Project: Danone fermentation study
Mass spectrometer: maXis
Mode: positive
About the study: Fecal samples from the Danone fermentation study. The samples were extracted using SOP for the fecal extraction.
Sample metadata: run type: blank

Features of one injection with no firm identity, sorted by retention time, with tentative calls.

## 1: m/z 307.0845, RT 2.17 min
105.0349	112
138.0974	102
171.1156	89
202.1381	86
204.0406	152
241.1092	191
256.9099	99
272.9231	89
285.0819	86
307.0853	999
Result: Best ion formula, uncertain: C13H15N4O3S+. A better scan would help confirm this.

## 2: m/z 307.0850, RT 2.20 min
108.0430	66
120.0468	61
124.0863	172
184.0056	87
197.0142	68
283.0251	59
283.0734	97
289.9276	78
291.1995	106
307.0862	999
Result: Ion formula C13H15N4O3S+; adduct and structure open. A better scan would help confirm this.

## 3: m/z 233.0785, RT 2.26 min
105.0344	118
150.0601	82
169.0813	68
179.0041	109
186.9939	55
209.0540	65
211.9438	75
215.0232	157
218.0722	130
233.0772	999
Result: Ion formula C11H14NaO4+; adduct and structure open. Another ion of the same compound would help confirm this.

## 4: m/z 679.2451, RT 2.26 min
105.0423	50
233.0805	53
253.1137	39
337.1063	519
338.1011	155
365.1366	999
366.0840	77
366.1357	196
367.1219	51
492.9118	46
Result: No formula scored well. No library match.

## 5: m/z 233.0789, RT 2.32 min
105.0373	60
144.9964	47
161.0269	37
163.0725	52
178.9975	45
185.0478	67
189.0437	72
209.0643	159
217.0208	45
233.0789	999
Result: Ion formula C11H14NaO4+; adduct and structure open. Another ion of the same compound would help confirm this.

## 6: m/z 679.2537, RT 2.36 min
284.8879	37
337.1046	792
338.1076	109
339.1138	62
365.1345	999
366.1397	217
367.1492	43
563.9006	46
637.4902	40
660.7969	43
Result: No formula scored well. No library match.

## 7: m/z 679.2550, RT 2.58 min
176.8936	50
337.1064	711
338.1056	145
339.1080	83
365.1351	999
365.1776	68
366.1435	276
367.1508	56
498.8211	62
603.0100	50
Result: Ranked ion formulas (unconfirmed): C31H44NaO15+ 0.09. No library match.

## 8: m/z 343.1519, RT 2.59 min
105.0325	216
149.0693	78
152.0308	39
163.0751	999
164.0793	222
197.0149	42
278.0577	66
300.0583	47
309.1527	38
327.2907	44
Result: Tentatively Di(propylene glycol) dibenzoate, CC(COCC(C)OC(=O)c1ccccc1)OC(=O)c1ccccc1 or a related isomer (C20H22O5, [M+H]+). A better scan would help confirm this. Estimated probability 0.50.
Assigned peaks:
  163.0751 C10H11O2+
  105.0325 C7H5O+
Possible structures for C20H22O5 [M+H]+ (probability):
  Di(propylene glycol) dibenzoate, CC(COCC(C)OC(=O)c1ccccc1)OC(=O)c1ccccc1 32%
  2-(2-benzoyloxypropoxy)propyl benzoate, CC(COC(=O)c1ccccc1)OCC(C)OC(=O)c1ccccc1 6%
  3-(3-benzoyloxypropoxy)propyl benzoate, O=C(OCCCOCCCOC(=O)c1ccccc1)c1ccccc1 5%
  none of these 57%

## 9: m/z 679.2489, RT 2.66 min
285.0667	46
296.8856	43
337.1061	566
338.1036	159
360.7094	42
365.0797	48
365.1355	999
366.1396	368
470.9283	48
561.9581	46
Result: Ranked ion formulas (unconfirmed): C35H39N2O12+ 0.10. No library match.

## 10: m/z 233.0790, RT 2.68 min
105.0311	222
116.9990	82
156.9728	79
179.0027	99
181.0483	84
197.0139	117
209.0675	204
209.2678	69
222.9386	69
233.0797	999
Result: Best ion formula, uncertain: C11H14NaO4+. Another ion of the same compound would help confirm this.

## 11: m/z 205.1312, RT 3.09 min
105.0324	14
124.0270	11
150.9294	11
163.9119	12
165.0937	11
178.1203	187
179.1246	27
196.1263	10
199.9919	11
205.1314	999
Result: Ion formula C10H18N2NaO+; adduct and structure open. A better scan would help confirm this. Estimated probability 0.92.
Assigned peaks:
  205.1314 C10H18N2NaO+ precursor
  178.1203 C9H17NNaO+ (HCN lost)
  105.0324 C7H5O+

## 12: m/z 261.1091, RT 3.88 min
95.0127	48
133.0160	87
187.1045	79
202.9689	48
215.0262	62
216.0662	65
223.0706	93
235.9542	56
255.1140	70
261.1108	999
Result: Ion formula C13H18NaO4+; adduct and structure open. Another ion of the same compound would help confirm this.

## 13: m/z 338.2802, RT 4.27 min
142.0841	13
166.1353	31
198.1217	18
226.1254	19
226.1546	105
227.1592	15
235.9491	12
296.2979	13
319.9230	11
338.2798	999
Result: Best ion formula, uncertain: C19H36N3O2+. A better scan would help confirm this. Estimated probability 0.73.
Assigned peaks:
  338.2798 C19H36N3O2+ precursor
  226.1546 C11H20N3O2+

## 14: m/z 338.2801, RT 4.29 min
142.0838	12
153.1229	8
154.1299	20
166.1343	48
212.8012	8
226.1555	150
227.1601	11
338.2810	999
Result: Best ion formula, uncertain: C19H36N3O2+. Estimated probability 0.58.
Assigned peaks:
  338.2810 C19H36N3O2+ precursor
  226.1555 C11H20N3O2+
  166.1343 C9H16N3+

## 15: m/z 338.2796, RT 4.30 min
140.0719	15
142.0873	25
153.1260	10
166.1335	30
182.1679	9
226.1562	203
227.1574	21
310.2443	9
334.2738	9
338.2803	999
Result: Best ion formula, uncertain: C19H36N3O2+. A better scan would help confirm this.

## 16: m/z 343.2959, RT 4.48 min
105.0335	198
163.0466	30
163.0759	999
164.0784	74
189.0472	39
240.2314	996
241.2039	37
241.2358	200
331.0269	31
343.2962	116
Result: Best ion formula, uncertain: C19H39N2O3+. A better scan would help confirm this. Estimated probability 0.87.
Assigned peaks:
  343.2962 C19H39N2O3+ precursor
  240.2314 C15H30NO+
  163.0759 C10H11O2+
  105.0335 C7H5O+

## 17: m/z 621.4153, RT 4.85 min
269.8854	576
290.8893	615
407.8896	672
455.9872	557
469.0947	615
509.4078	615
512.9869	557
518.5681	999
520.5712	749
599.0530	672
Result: Best ion formula, uncertain: C30H62NaO11+. Another ion of the same compound would help confirm this.

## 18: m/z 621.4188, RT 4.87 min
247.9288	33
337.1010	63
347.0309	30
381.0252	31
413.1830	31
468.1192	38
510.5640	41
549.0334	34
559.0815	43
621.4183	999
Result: Ion formula C30H62NaO11+; adduct and structure open. Another ion of the same compound would help confirm this.

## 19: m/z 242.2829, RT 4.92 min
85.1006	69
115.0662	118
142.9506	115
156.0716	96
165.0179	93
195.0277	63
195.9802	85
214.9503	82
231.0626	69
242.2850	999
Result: Best ion formula, uncertain: C16H36N+. A better scan would help confirm this.

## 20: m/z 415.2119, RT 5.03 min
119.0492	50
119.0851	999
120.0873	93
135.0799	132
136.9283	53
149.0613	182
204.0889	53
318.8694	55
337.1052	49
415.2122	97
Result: Likely formula C24H30O6 ([M+H]+, ion C24H31O6+). Estimated probability 0.82.
Assigned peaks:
  415.2122 C24H31O6+ precursor
  135.0799 C9H11O+
  119.0851 C9H11+
  119.0492 C8H7O+

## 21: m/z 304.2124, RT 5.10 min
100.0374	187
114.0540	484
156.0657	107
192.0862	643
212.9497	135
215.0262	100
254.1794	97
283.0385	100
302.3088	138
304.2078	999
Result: By mass alone: 114.0540 C5H8NO2+. Ranked ion formulas (unconfirmed): C15H30NO5+ 0.22. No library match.

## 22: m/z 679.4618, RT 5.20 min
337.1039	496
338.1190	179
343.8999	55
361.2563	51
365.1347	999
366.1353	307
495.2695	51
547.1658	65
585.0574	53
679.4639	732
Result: Best ion formula, uncertain: C33H68NaO12+. Another ion of the same compound would help confirm this.

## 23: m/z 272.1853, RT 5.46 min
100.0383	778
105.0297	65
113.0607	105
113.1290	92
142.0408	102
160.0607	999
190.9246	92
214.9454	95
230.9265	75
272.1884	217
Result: Best ion formula, uncertain: C14H26NO4+. Estimated probability 0.51.
Assigned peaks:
  272.1884 C14H26NO4+ precursor
  160.0607 C6H10NO4+
  100.0383 C4H6NO2+

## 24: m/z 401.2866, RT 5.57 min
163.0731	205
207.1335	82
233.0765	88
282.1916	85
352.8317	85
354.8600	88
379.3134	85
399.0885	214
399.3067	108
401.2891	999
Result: Best ion formula, uncertain: C20H42NaO6+. Another ion of the same compound would help confirm this.

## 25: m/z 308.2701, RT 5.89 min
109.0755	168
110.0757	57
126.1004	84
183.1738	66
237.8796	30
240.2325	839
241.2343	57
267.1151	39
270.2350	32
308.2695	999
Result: Likely formula C18H33N3O ([M+H]+, ion C18H34N3O+). A better scan would help confirm this. Estimated probability 0.72.
Assigned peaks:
  308.2695 C18H34N3O+ precursor
  240.2325 C15H30NO+ (C3H4N2 lost)
  183.1738 C12H23O+
  109.0755 C6H9N2+
Possible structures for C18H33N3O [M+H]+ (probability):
  N-(3-imidazol-1-ylpropyl)dodecanamide, CCCCCCCCCCCC(=O)NCCCn1ccnc1 28%
  none of these 72%

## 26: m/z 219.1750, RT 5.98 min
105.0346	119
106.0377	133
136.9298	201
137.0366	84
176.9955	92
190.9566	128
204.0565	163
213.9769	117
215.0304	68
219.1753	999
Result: Best ion formula, uncertain: C15H23O+. A better scan would help confirm this.

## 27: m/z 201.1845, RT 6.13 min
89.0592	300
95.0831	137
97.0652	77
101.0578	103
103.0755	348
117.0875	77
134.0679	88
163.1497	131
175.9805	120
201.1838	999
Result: Ion formula C12H25O2+; adduct and structure open. A better scan would help confirm this.

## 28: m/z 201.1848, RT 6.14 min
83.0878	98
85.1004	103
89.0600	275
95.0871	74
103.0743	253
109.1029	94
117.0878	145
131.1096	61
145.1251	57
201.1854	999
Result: Ion formula C12H25O2+; adduct and structure open.

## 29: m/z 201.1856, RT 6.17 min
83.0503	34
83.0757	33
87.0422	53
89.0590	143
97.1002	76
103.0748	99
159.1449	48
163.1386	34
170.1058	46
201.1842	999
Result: Likely formula C12H24O2 ([M+H]+, ion C12H25O2+).

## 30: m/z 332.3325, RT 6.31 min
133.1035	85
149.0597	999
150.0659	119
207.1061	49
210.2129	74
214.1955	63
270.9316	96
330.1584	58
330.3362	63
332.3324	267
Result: Best ion formula, uncertain: C23H42N+. Much of the strong signal is not assigned to this ion.

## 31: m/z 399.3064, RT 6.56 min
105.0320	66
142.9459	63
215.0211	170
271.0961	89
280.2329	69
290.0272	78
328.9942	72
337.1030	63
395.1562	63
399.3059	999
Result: Best ion formula, uncertain: C21H44NaO5+. Another ion of the same compound would help confirm this.

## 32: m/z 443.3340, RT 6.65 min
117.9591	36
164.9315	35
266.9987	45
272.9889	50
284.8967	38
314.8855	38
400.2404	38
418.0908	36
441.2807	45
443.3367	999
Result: Ion formula C23H48NaO6+; adduct and structure open. Another ion of the same compound would help confirm this.

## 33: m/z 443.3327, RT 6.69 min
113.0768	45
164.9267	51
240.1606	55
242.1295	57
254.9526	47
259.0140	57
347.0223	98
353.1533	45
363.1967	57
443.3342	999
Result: Best ion formula, uncertain: C23H48NaO6+. Another ion of the same compound would help confirm this.

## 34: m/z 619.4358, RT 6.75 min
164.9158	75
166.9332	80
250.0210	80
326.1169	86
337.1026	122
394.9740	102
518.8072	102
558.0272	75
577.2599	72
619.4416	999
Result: Best ion formula, uncertain: C31H64NaO10+. Another ion of the same compound would help confirm this.
